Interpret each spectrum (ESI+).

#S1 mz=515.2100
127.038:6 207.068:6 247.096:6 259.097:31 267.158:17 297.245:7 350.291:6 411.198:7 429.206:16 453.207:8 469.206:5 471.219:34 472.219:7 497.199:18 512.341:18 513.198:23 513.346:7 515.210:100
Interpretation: Ion formula probably C22H36NaO12+. This scan alone may not settle the call. Retention 2.4 min.

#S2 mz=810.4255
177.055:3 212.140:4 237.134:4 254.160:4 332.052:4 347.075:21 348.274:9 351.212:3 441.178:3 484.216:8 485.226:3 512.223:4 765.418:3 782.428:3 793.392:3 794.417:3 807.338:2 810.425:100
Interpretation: Mass differences fit CO to 782.428. Retention 2.5 min.

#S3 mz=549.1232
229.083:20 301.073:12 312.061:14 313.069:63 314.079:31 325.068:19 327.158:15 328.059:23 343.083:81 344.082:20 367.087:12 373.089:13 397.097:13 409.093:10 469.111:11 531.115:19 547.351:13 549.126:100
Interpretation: Ion formula probably C25H25O14+. Retention 2.7 min.

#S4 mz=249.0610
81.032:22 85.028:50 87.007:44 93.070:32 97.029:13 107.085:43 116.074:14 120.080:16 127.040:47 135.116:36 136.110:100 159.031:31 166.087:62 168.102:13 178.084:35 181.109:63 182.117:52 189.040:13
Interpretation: Mass differences fit C2H4O2 to 189.040. Small ions: 85.028 C4H5O2+. Retention 2.3 min.

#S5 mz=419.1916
85.028:26[C4H5O2+] 95.085:16[C7H11+] 97.028:21[C5H5O2+] 109.029:19[C6H5O2+] 109.101:26[C8H13+] 113.096:34[C7H13O+] 127.038:34 135.118:18 145.051:30 153.127:70[C10H17O+] 155.143:31[C10H19O+] 159.028:27[C6H7O5+] 169.123:100 170.126:15 171.138:32[C10H19O2+] 231.050:21[C9H11O7+ loss of C10H20O3] 243.160:17[C13H23O4+ loss of C6H8O6] 419.190:34[C19H31O10+ precursor]
Interpretation: Ion C19H31O10+, likely [M+H]+ of C19H30O10; structure open. This scan alone may not settle the call. (p = 0.71). Retention 2.4 min.

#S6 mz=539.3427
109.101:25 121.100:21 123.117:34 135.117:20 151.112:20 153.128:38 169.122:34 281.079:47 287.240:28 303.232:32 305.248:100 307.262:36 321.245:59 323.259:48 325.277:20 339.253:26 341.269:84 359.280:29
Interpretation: Mass differences fit C6H12O6 to 359.280. Small ions: 169.122 C10H17O2+, 151.112 C10H15O+, 123.117 C9H15+, 109.101 C8H13+. Retention 2.6 min.

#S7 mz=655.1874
85.029:5[C4H5O2+] 130.056:3 137.096:4 173.096:3 207.067:3 271.098:3 327.161:13 328.156:4 332.052:23[C16H12O8+•] 333.055:11 347.077:100[C17H15O8+] 348.080:28 349.081:5 509.134:7 510.128:4 567.258:3 568.265:3 653.292:12
Interpretation: The ion is C29H35O17+. Likely class: Flavonoids. This scan alone may not settle the call. (p = 0.98). Retention 2.8 min.

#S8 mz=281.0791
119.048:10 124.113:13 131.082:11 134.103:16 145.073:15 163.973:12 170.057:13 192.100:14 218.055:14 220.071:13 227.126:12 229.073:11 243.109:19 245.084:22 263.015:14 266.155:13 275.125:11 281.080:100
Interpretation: Ion formula probably C15H14NaO4+. This scan alone may not settle the call. Retention 2.5 min.

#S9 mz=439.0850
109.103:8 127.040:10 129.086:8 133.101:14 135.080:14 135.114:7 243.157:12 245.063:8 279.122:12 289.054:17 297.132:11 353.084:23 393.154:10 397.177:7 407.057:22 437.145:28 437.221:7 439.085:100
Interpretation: Ion formula probably C17H20NaO12+. Retention 2.3 min.

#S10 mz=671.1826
85.030:4 86.096:2 127.038:3 145.048:2 177.057:2 229.091:2 249.110:3 261.042:2 317.029:2 332.052:23[C16H12O8+•] 333.052:4 334.058:2 347.077:100[C17H15O8+] 348.079:19 349.087:3 349.140:4 509.133:4 510.136:2
Interpretation: Ion C29H35O18+, likely [M+H]+ of C29H34O18; structure open. Likely class: Flavonoids. (p = 0.96). Retention 2.3 min.
Chance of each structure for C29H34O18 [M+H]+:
COc1cc(-c2oc3cc(O)c(OC)c(O)c3c(=O)c2OC2OC(COC3OC(CO)C(O)C(O)C3O)C(O)C(O)C2O)ccc1O, p=0.08
Limocitrin 3-O-sophoroside, COc1cc(-c2oc3c(OC)c(O)cc(O)c3c(=O)c2OC2OC(CO)C(O)C(O)C2OC2OC(CO)C(O)C(O)C2O)ccc1O, p=0.03
COc1cc(-c2oc3c(OC)c(O)cc(O)c3c(=O)c2OC2OC(COC3OC(CO)C(O)C(O)C3O)C(O)C(O)C2O)ccc1O (in silico), p=0.03
other, p=0.86

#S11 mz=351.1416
119.050:6 127.000:19[C3H4NaO4+] 145.018:4 147.044:5[C9H7O2+] 167.075:4 175.039:7[C10H7O3+ loss of C6H17NaO4] 177.052:5[C8H10NaO3+ loss of C8H14O4] 207.065:39[C11H11O4+ loss of C5H13NaO3] 208.070:5 247.130:100[C13H20NaO3+ loss of C3H4O4] 248.134:11 265.141:24[C13H22NaO4+ loss of C3H2O3] 271.060:6 314.265:5 333.287:4 341.071:4 349.142:30 351.143:82[C16H24NaO7+ precursor]
Interpretation: Ion formula probably C16H24NaO7+. (p = 0.85). Retention 2.6 min.

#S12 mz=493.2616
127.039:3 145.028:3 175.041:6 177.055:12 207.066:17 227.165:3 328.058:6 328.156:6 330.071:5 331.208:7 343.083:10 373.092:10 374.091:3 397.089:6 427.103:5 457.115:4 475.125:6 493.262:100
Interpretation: Mass differences fit C6H10O5 to 331.208. Small ions: 127.039 C6H7O3+. Retention 2.5 min.

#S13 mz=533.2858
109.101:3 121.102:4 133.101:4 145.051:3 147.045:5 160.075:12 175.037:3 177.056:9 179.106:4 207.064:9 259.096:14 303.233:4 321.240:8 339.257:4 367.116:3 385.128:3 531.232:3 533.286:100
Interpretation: Small ions: 145.051 C7H5N4+, 133.101 C10H13+, 121.102 C9H13+, 109.101 C8H13+. Retention 2.6 min.

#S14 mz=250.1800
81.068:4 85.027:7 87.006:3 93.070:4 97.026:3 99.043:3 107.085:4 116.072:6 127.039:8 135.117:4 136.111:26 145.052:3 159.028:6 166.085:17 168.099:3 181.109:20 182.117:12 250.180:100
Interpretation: Mass differences fit C5H8 to 182.117. Small ions: 135.117 C10H15+, 107.085 C8H11+, 93.070 C7H9+. Retention 2.4 min.

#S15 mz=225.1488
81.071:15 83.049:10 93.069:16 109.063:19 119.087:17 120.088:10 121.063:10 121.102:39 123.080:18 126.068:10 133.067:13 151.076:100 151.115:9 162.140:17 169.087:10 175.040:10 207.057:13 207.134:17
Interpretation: Ion formula probably C13H21O3+. Retention 2.6 min.

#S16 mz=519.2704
121.101:22[C9H13+] 148.075:21[C9H10NO+] 160.076:42[C10H10NO+] 172.074:9 191.118:11[C11H15N2O+] 207.065:17[C11H11O4+] 243.102:7[C15H15O3+] 251.170:7 259.097:34[C15H15O4+] 283.059:10 300.065:10 303.050:7[C15H11O7+] 313.071:23 328.057:7 361.091:50[C18H17O8+ loss of C9H22N2] 516.209:22 517.226:11 519.270:100[C27H39N2O8+ precursor]
Interpretation: Ion C27H39N2O8+, likely [M+H]+ of C27H38N2O8; structure open. This scan alone may not settle the call. (p = 0.71). Retention 2.6 min.

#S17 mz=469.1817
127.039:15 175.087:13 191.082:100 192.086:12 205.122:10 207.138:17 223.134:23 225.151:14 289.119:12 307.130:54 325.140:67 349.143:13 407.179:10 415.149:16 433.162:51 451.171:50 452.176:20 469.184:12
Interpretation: Mass differences fit H2O to 451.171, 3 H2O to 415.149, C6H10O5 to 307.130. Small ions: 127.039 C6H7O3+. Retention 2.3 min.

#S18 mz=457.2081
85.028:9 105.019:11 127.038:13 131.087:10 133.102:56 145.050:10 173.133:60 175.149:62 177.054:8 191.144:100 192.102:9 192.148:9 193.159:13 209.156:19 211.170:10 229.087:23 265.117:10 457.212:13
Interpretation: Ion formula probably C22H33O10+. This scan alone may not settle the call. Retention 2.8 min.

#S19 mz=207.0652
84.960:3 91.053:11[C7H7+ loss of C4H4O4] 118.042:3 119.049:39[C8H7O+ loss of C3H4O3] 119.088:4 120.052:3 132.020:4 145.032:2 147.044:45[C9H7O2+ loss of C2H4O2] 148.046:3 149.023:4[C8H5O3+ loss of C3H6O] 157.038:5 163.039:3 175.040:95[C10H7O3+ loss of CH4O] 176.042:7 177.040:2 179.074:5 207.065:100[C11H11O4+ precursor]
Interpretation: The ion is C11H11O4+. This scan alone may not settle the call. (p = 0.98). Retention 2.7 min.

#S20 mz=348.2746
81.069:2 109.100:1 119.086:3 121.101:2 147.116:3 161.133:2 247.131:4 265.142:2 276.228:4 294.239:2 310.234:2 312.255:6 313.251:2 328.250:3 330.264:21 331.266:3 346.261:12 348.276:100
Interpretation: Ion formula probably C18H38NO5+. This scan alone may not settle the call. Retention 2.5 min.

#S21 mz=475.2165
85.029:17[C4H5O2+] 105.018:14[C3H5O4+] 119.086:13[C9H11+] 127.038:24 133.101:18[C10H13+] 145.049:26[C6H9O4+] 149.096:19[C10H13O+] 151.076:15 161.133:22[C12H17+] 189.127:26[C13H17O+] 191.142:25[C13H19O+] 207.068:14 207.138:88[C13H19O2+] 209.154:63[C13H21O2+] 210.158:15 225.149:55[C13H21O3+] 227.164:100[C13H23O3+] 473.202:25
Interpretation: Ion C22H35O11+, likely [M+H]+ of C22H34O11; structure open. (p = 0.78). Retention 2.5 min.

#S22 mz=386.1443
117.033:5[C8H5O+] 120.044:100[C7H6NO+] 121.050:6 127.038:6[C6H7O3+] 138.055:36[C7H8NO2+] 147.046:6 160.041:5 167.069:5[C9H11O3+] 177.052:14 177.128:4 193.068:5 207.065:8[C11H11O4+ loss of C6H13NO5] 208.067:5 241.102:4 264.089:8 282.098:62 327.162:7 384.165:4
Interpretation: Ion C17H24NO9+, likely [M+H]+ of C17H23NO9; structure open. Likely class: Benzene and substituted derivatives. (p = 0.83). Retention 2.7 min.

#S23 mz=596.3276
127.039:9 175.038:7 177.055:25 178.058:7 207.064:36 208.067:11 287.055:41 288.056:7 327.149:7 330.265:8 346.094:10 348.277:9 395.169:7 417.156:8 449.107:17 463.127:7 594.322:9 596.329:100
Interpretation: Ion formula probably C27H50NO13+. This scan alone may not settle the call. Retention 2.5 min.

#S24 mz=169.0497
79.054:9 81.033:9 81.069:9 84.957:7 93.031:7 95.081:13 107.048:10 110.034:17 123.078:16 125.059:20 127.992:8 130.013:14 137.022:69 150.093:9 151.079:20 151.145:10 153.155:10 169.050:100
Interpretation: Ion C8H9O4+, likely [M+H]+ of C8H8O4; structure open. Retention 2.3 min.

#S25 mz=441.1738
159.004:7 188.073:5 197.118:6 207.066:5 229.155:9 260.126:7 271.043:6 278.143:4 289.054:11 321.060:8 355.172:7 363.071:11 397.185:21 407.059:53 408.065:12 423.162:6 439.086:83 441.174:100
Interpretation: Ion C19H30NaO10+, likely [M+Na]+ of C19H30O10; structure open. Much of the strong signal is not assigned to this ion. Retention 2.5 min.

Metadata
Organism or sample type: Citrus sinensis
MS platform: maXis 4G
Preparation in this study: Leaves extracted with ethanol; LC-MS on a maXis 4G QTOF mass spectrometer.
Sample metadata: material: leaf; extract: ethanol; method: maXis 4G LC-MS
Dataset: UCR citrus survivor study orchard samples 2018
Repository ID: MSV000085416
